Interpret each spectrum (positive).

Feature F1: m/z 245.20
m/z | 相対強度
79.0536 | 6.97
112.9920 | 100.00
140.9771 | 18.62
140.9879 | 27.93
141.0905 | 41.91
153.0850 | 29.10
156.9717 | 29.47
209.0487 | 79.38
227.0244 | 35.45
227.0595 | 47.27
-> Likely inorganic or metal-containing ion. A better scan would help confirm this. Eluted at 536 s.

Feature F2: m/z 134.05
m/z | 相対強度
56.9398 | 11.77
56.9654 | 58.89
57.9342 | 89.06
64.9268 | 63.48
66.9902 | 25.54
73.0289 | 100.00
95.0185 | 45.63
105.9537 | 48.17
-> Likely inorganic or metal-containing ion. A better scan would help confirm this. The spectrum may be mixed. Eluted at 534 s.

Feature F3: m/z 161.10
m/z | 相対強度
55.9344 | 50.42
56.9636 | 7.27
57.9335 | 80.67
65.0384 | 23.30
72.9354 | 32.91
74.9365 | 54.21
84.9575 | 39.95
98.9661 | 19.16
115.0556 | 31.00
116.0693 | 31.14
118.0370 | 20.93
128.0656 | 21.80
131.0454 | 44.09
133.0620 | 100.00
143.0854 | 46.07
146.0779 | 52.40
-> Likely inorganic or metal-containing ion. A better scan would help confirm this. Eluted at 537 s.

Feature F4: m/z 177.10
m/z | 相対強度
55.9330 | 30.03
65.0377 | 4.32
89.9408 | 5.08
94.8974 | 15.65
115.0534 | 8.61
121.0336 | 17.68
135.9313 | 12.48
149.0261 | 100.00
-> Likely inorganic or metal-containing ion. A better scan would help confirm this. Eluted at 535 s.

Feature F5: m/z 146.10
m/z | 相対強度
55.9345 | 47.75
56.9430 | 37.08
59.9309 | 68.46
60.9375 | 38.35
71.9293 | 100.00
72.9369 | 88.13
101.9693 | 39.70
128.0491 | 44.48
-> Likely inorganic or metal-containing ion. Eluted at 535 s.

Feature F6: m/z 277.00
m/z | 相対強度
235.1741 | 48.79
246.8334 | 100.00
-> Likely inorganic or metal-containing ion. A better scan would help confirm this. Eluted at 538 s.

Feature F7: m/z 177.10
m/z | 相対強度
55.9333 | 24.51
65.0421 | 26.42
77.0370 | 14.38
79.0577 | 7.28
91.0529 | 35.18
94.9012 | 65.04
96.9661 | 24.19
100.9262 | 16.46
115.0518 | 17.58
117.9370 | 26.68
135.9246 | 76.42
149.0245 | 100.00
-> Likely inorganic or metal-containing ion. A better scan would help confirm this. Eluted at 538 s.

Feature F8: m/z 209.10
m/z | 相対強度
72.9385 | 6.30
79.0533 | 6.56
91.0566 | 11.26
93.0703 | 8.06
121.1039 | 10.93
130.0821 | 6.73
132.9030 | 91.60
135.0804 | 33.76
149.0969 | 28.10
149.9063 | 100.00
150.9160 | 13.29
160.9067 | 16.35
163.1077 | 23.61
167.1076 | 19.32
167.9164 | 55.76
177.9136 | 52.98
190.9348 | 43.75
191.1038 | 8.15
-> Likely inorganic or metal-containing ion. A better scan would help confirm this. Eluted at 538 s.

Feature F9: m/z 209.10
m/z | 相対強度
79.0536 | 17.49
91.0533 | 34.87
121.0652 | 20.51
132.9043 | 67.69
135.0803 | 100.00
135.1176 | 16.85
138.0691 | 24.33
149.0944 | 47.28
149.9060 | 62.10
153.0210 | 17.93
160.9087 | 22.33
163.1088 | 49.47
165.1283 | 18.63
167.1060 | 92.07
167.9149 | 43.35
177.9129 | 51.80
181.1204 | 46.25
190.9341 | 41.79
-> Likely inorganic or metal-containing ion. A better scan would help confirm this. Eluted at 536 s.

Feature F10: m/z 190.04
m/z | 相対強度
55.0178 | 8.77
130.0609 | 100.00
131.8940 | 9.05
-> Likely inorganic or metal-containing ion. A better scan would help confirm this. Eluted at 537 s.

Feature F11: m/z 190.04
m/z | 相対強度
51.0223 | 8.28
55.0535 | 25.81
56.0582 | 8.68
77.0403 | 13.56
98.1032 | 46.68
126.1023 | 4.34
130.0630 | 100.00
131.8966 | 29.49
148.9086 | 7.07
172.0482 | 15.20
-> Likely inorganic or metal-containing ion. A better scan would help confirm this. Eluted at 534 s.

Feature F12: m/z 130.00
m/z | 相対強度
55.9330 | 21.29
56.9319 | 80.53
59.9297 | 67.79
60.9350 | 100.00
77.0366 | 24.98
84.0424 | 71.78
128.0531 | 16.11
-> Likely inorganic or metal-containing ion. Eluted at 535 s.

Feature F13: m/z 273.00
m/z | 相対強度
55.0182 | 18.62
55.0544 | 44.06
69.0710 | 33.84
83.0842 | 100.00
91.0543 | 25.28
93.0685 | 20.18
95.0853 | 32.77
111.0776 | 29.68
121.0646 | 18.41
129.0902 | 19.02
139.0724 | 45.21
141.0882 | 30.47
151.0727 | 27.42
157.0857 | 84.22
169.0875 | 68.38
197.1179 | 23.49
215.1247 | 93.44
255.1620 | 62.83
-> Likely inorganic or metal-containing ion. A better scan would help confirm this. Eluted at 536 s.

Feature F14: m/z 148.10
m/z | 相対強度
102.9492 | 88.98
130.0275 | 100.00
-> Likely inorganic or metal-containing ion. A better scan would help confirm this. Eluted at 537 s.

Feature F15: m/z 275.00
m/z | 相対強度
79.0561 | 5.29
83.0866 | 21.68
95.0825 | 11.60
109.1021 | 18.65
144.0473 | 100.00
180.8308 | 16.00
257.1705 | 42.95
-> Likely inorganic or metal-containing ion. A better scan would help confirm this. Eluted at 536 s.

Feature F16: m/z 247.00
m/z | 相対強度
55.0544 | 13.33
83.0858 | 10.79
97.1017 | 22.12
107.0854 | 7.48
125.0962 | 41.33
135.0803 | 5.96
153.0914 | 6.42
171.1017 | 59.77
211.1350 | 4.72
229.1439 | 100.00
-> Small ions: 55.0544 C4H7+. Eluted at 536 s.

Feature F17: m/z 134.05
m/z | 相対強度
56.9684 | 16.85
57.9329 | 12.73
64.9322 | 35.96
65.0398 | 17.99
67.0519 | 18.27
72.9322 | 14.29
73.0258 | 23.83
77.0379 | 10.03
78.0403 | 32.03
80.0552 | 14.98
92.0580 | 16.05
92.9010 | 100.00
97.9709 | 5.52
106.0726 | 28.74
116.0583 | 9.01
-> Likely inorganic or metal-containing ion. A better scan would help confirm this. Eluted at 537 s.

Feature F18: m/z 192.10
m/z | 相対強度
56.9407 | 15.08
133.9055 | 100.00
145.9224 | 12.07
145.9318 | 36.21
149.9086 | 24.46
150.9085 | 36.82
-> Likely inorganic or metal-containing ion. A better scan would help confirm this. Eluted at 537 s.

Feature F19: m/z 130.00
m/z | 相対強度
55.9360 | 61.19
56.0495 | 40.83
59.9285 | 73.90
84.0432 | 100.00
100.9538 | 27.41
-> Likely inorganic or metal-containing ion. Eluted at 538 s.

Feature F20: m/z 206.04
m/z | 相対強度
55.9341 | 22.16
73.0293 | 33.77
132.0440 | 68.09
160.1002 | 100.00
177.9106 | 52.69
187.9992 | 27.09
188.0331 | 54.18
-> Likely inorganic or metal-containing ion. A better scan would help confirm this. Eluted at 537 s.

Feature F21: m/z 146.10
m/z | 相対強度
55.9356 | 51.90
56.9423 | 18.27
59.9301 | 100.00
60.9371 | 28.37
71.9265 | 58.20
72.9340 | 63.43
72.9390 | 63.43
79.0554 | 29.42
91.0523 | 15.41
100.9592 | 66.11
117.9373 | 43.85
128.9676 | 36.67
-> Likely inorganic or metal-containing ion. Eluted at 537 s.

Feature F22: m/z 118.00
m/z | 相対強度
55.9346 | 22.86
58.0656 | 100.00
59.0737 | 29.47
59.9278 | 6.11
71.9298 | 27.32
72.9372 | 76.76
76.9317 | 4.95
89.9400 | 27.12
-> Likely inorganic or metal-containing ion. Eluted at 538 s.

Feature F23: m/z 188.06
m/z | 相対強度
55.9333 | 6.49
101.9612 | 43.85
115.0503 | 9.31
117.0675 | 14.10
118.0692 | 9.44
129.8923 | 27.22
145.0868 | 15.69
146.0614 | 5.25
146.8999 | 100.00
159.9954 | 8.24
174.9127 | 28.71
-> Likely inorganic or metal-containing ion. Eluted at 537 s.

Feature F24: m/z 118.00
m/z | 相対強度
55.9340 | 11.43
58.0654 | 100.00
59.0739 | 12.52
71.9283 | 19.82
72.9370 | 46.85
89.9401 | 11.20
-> Likely inorganic or metal-containing ion. Eluted at 535 s.

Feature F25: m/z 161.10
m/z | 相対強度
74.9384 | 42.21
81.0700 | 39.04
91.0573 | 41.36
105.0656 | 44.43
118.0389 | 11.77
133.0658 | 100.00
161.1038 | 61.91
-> Likely inorganic or metal-containing ion. A better scan would help confirm this. Eluted at 535 s.

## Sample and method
Organism or sample type: Mus musculus
MS platform: ABI Sciex 5600 TripleTOF
Preparation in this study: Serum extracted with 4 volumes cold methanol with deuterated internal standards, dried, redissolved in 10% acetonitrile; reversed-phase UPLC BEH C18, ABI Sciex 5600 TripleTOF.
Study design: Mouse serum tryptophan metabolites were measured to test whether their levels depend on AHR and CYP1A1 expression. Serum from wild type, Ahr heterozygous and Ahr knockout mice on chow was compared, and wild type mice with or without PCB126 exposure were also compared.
Treatment: none (chow diet)
Genotype: Ahr knockout (Ahr-/-)
Material: serum
Sample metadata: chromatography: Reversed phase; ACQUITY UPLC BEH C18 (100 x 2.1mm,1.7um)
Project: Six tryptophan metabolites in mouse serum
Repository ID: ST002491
